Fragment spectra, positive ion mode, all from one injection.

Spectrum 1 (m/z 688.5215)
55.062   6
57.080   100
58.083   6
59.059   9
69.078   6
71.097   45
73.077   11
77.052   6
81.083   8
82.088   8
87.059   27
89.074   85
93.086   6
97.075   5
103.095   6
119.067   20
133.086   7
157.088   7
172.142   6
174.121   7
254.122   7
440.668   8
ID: Fragments with one fitting formula: 172.142 C8H18N3O+, 73.077 C3H9N2+, 59.059 C2H7N2+. tR 2.5 min.

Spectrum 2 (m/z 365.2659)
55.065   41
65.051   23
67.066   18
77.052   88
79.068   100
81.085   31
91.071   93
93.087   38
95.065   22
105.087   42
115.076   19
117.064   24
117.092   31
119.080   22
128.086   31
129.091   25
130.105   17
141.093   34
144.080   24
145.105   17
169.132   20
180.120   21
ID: Composition C22H37O4+; not identified further. A better scan would help confirm this. Some main peaks are unassigned, so the spectrum may be mixed. tR 1.6 min.

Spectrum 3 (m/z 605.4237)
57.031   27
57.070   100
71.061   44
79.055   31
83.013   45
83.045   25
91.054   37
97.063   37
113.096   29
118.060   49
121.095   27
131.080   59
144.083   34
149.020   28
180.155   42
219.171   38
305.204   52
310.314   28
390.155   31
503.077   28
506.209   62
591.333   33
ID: Composition C30H62NaO10+; not identified further. Another ion of the same compound would help confirm this. tR 2.5 min.

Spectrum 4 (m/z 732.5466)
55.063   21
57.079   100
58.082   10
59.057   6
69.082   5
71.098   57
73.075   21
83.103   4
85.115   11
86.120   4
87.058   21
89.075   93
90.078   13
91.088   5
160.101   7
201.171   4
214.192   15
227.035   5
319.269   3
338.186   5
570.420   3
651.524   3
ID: Tentative composition C40H77NO8P+. What was isolated is the M+2 isotope of that ion. tR 2.5 min.

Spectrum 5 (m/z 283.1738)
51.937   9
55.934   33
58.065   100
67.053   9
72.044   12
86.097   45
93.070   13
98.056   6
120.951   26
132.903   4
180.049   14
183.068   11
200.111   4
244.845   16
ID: Fragments with one fitting formula: 93.070 C7H9+, 86.097 C5H12N+, 72.044 C3H6NO+, 58.065 C3H8N+. Commonly read as 86.097 (leucine or isoleucine immonium), though other structures fit. tR 0.8 min.

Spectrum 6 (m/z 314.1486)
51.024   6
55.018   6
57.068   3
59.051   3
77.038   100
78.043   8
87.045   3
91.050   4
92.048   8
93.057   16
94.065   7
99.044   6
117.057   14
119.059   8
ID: Tentative composition C17H20N3O3+. tR 0.9 min.
Peak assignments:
  51.024 C4H3+
  55.018 C3H3O+
  77.038 C6H5+
  92.048 C6H6N+
  94.065 C6H8N+
  99.044 C5H7O2+
  119.059 C7H7N2+ (loss of C10H13NO3)
Candidates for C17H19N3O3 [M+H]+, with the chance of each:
  6-(4-phenyldiazenylanilino)oxane-3,4-diol, OC1COC(Nc2ccc(N=Nc3ccccc3)cc2)CC1O 0.20
  not listed 0.80

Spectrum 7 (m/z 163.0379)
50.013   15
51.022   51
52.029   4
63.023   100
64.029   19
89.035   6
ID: Tentative composition C9H7O3+. tR 1.0 min.
Peak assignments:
  51.022 C4H3+ (loss of C5H4O3)
  63.023 C5H3+ (loss of C4H4O3)

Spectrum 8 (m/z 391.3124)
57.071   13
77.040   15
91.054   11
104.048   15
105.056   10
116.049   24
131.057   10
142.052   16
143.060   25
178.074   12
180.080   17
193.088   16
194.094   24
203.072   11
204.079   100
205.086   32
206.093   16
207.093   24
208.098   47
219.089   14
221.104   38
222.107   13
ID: Tentative composition C27H39N2+. tR 2.8 min.
Peak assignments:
  57.071 C4H9+
  77.040 C6H5+
  91.054 C7H7+
  104.048 C7H6N+
  116.049 C8H6N+
  143.060 C9H7N2+
  180.080 C13H10N+
  194.094 C14H12N+ (loss of C13H27N)
  204.079 C15H10N+ (loss of C12H29N)
  207.093 C14H11N2+ (loss of C13H28)
  221.104 C15H13N2+ (loss of C12H26)

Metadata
Organism or sample type: Antarctic bacteria
Instrument: Agilent QTOF
Medium: ES
Treatment: lipopolysaccharide (LPS)
Dataset: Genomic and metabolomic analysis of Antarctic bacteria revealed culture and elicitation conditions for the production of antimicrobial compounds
Tags: Metabolome, Antarctic, Bacteria
